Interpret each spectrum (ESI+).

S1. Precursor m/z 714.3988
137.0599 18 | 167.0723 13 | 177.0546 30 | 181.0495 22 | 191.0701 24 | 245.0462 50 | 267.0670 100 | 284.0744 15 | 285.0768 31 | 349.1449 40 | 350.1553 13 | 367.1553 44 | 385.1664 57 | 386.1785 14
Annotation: Candidate ion formulas, none certain: C43H56NO8+ (100% of fragment height). Eluted at 3.8 min.

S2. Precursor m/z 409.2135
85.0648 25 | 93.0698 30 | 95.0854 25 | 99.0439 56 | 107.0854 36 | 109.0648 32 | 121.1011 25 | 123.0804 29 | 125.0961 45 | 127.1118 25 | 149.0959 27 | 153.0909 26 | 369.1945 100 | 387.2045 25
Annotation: Small ions: 107.0854 C8H11+, 95.0854 C7H11+, 93.0698 C7H9+. Candidate ion formulas, none certain: C24H29N2O4+ (91% of fragment height). Eluted at 3.8 min.

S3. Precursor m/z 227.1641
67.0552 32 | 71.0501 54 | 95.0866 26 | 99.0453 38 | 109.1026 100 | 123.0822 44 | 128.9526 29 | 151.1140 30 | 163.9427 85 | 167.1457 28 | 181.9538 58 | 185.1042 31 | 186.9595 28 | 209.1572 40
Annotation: Ion formula C13H23O3+; adduct and structure open. This scan alone may not settle the call. Some main peaks are unassigned, so the spectrum may be mixed. Eluted at 3.8 min.

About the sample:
Sample origin: Homo sapiens
Mass spectrometer: Q Exactive
Preparation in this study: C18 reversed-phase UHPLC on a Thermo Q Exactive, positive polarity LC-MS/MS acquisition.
Method: C18 RP-UHPLC, positive mode, Q Exactive
Material: feces
Dataset: ONR HumanStudy
Tags: Sleep
MassIVE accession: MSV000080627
